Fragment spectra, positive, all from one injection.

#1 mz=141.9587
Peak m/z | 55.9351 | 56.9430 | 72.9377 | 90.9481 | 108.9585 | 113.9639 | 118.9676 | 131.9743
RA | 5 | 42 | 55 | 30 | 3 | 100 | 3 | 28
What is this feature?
Reads as inorganic or metal-containing ion. Estimated probability 0.80. Observed at 0.7 min.

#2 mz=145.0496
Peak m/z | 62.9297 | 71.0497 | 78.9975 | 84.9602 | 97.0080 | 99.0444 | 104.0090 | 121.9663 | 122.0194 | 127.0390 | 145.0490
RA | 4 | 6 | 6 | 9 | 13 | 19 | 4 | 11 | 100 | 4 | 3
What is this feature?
The ion is C6H9O4+. Much of the strong signal is not assigned to this ion. Observed at 0.7 min.

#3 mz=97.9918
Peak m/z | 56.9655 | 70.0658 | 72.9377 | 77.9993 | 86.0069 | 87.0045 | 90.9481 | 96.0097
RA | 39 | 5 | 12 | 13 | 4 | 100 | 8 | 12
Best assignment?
Reads as magnesium adduct ion (MgC2H4NS+). Estimated probability 0.91. Observed at 0.7 min.

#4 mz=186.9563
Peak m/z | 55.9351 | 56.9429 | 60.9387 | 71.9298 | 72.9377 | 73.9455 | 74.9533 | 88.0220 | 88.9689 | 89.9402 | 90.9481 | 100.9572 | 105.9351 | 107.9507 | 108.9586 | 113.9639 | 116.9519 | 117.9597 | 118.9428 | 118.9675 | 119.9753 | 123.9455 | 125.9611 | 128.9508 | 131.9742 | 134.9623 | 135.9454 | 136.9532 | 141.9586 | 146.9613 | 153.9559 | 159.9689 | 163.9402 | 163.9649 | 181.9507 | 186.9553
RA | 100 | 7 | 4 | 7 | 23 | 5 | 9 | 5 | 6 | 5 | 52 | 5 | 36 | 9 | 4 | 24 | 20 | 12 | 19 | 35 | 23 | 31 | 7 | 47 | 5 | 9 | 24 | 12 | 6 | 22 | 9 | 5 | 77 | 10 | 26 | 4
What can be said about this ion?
Reads as inorganic or metal-containing ion. Estimated probability 0.80. Observed at 0.7 min.

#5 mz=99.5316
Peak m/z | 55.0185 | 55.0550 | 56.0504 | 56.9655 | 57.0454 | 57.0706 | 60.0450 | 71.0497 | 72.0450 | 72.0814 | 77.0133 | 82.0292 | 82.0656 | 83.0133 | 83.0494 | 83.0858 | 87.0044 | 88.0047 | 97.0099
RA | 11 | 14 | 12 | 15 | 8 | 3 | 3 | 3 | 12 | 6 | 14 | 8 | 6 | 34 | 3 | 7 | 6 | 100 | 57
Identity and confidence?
No confident formula. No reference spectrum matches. Observed at 0.6 min.

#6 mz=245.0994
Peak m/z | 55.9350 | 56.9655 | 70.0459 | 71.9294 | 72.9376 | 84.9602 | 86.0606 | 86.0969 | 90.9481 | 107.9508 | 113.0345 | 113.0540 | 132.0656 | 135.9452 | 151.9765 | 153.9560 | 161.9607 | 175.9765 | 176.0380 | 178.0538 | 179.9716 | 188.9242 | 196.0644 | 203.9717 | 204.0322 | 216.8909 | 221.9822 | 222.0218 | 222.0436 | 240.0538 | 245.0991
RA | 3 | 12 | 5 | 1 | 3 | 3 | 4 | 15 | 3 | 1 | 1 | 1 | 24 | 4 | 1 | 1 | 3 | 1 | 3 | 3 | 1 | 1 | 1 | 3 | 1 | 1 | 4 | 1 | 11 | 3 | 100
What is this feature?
Low-mass fragments fit 86.0969 C5H12N+. Commonly read as 86.0969 (leucine or isoleucine immonium), though other structures fit. No confident formula. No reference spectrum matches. Observed at 0.7 min.

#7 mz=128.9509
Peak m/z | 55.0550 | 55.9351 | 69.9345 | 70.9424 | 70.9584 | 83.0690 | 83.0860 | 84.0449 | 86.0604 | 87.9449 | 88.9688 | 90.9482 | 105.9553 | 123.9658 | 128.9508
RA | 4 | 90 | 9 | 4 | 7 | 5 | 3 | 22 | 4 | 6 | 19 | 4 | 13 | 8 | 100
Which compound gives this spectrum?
Reads as inorganic or metal-containing ion. Estimated probability 0.80. Observed at 0.7 min.

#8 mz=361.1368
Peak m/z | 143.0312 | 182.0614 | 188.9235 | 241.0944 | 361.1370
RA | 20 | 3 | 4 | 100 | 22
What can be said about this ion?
Tentative composition C16H22N2NaO6+. Estimated probability 0.90. Observed at 0.7 min.
Peak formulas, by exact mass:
- 241.0944 C12H14N2NaO2+ (C4H8O4 lost)
- 361.1370 C16H22N2NaO6+ precursor

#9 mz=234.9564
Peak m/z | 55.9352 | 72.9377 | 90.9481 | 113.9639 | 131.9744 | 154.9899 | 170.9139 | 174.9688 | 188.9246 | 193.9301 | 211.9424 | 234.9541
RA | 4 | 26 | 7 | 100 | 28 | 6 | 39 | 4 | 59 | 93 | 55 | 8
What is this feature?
Reads as inorganic or metal-containing ion. Estimated probability 0.80. Observed at 0.7 min.

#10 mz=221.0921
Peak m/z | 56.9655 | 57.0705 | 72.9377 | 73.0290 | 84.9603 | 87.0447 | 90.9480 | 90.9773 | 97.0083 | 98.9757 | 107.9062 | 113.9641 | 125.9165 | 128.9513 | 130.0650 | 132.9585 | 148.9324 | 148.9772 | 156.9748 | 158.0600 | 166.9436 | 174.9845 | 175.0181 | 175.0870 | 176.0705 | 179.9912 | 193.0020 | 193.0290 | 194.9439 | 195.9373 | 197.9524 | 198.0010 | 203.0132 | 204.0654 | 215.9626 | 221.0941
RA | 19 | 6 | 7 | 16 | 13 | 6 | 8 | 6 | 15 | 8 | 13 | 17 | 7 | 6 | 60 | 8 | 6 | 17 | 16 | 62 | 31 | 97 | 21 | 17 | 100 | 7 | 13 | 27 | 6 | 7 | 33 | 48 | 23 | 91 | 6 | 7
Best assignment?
C11H13N2O3+; most likely C11H12N2O3 as [M+H]+. No structure assigned. Much of the strong signal is not assigned to this ion. Observed at 0.6 min.

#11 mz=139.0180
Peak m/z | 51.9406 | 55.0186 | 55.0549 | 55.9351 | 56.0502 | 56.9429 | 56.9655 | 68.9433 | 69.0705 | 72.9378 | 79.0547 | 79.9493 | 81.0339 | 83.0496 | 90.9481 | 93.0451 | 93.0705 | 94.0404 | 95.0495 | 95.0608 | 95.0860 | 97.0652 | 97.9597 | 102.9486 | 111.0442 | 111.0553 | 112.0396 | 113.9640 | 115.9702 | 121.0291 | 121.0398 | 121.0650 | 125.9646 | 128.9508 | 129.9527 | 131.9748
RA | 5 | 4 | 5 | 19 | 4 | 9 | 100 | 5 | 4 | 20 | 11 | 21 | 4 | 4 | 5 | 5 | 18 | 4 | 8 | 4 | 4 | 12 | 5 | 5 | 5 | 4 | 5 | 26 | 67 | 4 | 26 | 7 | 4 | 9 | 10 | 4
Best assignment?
Reads as inorganic or metal-containing ion. This scan alone may not settle the call. Estimated probability 0.78. Observed at 0.7 min.

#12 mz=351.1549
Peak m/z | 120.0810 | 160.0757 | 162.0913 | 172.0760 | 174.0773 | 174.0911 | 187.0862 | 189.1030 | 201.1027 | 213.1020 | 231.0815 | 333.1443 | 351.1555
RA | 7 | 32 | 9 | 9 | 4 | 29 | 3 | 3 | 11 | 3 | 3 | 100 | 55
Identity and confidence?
Tentative composition C17H23N2O6+. Estimated probability 0.56. Observed at 0.7 min.
Peak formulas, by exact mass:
- 120.0810 C8H10N+
- 160.0757 C10H10NO+ (C7H13NO5 lost)
- 162.0913 C10H12NO+ (C7H11NO5 lost)
- 172.0760 C11H10NO+ (C6H13NO5 lost)
- 174.0773 C7H12NO4+ (C10H11NO2 lost)
- 174.0911 C11H12NO+ (C6H11NO5 lost)
- 201.1027 C12H13N2O+ (C5H10O5 lost)
- 333.1443 C17H21N2O5+ (H2O lost)
- 351.1555 C17H23N2O6+ precursor

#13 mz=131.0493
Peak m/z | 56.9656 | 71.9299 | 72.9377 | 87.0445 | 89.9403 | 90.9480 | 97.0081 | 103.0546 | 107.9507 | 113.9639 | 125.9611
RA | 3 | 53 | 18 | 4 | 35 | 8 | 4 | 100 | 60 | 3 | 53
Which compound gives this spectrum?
Tentatively Cinnamic acid, O=C(O)C=Cc1ccccc1 (C9H8O2, [M+H-H2O]+). Much of the strong signal is not assigned to this ion. Observed at 0.7 min.

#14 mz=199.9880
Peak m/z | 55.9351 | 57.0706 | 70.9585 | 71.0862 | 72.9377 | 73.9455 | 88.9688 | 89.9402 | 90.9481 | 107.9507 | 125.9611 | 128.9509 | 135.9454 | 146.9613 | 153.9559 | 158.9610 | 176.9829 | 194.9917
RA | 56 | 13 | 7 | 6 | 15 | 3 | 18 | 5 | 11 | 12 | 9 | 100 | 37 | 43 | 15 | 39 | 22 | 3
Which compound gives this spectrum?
Reads as inorganic or metal-containing ion. Estimated probability 0.80. Observed at 0.7 min.

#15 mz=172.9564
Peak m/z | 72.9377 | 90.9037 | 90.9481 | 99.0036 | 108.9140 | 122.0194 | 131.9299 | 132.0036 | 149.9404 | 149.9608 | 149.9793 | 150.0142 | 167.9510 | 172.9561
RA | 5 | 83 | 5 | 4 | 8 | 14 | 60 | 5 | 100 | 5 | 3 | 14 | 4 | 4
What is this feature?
Reads as inorganic or metal-containing ion. Estimated probability 0.80. Observed at 0.7 min.

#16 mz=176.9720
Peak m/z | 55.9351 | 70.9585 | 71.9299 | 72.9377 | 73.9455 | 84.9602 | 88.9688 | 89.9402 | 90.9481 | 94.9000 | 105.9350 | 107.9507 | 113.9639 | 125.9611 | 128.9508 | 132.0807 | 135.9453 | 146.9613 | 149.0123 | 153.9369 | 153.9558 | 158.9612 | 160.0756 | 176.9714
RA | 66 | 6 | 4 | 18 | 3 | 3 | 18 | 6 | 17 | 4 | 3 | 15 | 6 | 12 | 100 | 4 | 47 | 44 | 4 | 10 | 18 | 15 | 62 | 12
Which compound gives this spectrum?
Reads as inorganic or metal-containing ion. Estimated probability 0.80. Observed at 0.7 min.

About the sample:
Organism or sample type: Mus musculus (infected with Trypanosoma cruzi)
Instrument: Q Exactive
Study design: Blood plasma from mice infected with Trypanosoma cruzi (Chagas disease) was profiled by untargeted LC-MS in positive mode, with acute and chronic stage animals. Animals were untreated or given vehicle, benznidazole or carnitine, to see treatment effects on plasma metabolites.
Run details: latitude and longitude as deposited: 35.19 N, 97.44 W; method: polar C18, positive mode, Q Exactive; treatment: benznidazole; health: acute Chagas disease; material: blood plasma; extract: methanol (100%)
Project: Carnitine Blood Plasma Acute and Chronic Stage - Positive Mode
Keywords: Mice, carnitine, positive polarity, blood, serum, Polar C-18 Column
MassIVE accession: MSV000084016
